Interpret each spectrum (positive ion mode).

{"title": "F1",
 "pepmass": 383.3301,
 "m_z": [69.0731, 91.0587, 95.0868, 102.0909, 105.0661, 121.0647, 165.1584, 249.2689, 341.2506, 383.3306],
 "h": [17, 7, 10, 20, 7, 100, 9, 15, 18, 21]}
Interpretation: Tentative composition C27H43O+. May be an in-source fragment. RT = 604 s.
Annotated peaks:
383.3306 = C27H43O+ (precursor)
121.0647 = C8H9O+
95.0868 = C7H11+

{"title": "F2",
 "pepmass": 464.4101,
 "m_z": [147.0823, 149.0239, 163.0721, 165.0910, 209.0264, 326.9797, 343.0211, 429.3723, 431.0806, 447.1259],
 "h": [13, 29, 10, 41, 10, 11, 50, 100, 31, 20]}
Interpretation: Tentative composition C29H54NO3+. RT = 604 s

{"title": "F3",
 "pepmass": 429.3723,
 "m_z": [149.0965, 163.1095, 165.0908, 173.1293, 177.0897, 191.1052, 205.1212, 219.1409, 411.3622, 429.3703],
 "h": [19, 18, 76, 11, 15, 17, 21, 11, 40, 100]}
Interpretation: Tentative composition C29H49O2+. RT = 604 s.
Annotated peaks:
429.3703 = C29H49O2+ (precursor)
411.3622 = C29H47O+ (H2O lost)
219.1409 = C14H19O2+
205.1212 = C13H17O2+
191.1052 = C12H15O2+
177.0897 = C11H13O2+
165.0908 = C10H13O2+
149.0965 = C10H13O+
Candidates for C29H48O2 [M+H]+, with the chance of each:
0.13 C=C1C(=O)C(C)=C(C)C2=C1CCC(C)(CCCC(C)CCCC(C)CCCC(C)C)O2
0.12 CCC(CCC(C)C1CCC2C3C(=O)C=C4CC(O)CCC4(C)C3CCC12C)C(C)C
0.08 Stigmastane-3,6-dione, CCC(CCC(C)C1CCC2C3CC(=O)C4CC(=O)CCC4(C)C3CCC12C)C(C)C
0.67 something else

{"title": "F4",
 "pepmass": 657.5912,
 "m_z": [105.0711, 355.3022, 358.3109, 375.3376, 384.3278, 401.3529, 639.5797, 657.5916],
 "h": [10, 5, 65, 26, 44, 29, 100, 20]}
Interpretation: C42H77N2O3+; most likely C42H76N2O3 as [M+H]+. No structure assigned. Likely class: Fatty Acyls. RT = 604 s.
Annotated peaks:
657.5916 = C42H77N2O3+ (precursor)
639.5797 = C42H75N2O2+ (H2O lost)
401.3529 = C26H45N2O+
384.3278 = C26H42NO+
375.3376 = C24H43N2O+
358.3109 = C24H40NO+
355.3022 = C25H39O+
105.0711 = C8H9+

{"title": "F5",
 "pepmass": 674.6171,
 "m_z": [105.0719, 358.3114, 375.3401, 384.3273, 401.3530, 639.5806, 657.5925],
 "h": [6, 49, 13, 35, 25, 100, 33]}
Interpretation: Tentative composition C42H80N3O3+. Another ion of the same compound would help confirm this. RT = 604 s.
Annotated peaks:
657.5925 = C42H77N2O3+ (NH3 lost)
639.5806 = C42H75N2O2+ (H2O + NH3 lost)
401.3530 = C26H45N2O+
384.3273 = C21H42N3O3+
375.3401 = C24H43N2O+
105.0719 = C8H9+

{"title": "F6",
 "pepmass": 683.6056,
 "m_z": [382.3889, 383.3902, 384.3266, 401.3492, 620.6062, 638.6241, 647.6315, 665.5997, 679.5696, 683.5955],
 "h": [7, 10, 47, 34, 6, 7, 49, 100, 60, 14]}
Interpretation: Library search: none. No confident formula. Losses from the precursor: H2O to 665.5997, HCl to 647.6315. RT = 605 s

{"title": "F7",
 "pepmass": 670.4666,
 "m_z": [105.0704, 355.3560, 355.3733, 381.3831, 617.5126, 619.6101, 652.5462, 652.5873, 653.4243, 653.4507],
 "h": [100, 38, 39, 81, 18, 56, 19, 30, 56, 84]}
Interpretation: Tentative composition C40H64NO7+. A better scan would help confirm this. RT = 606 s

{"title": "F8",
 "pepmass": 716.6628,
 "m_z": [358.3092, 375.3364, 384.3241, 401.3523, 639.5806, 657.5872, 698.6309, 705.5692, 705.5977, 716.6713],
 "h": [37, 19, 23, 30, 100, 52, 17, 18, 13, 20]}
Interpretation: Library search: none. Tentative formulas, best first: C46H86NO4+ (score 0.12, explains 77%). Losses from the precursor: C3H9N to 657.5872. RT = 606 s

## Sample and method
Acquired on: TripleTOF 5600
Sample: run type: pooled QC; method: positive mode, TripleTOF 5600
Title: Nitrogen deposition soil samples
MassIVE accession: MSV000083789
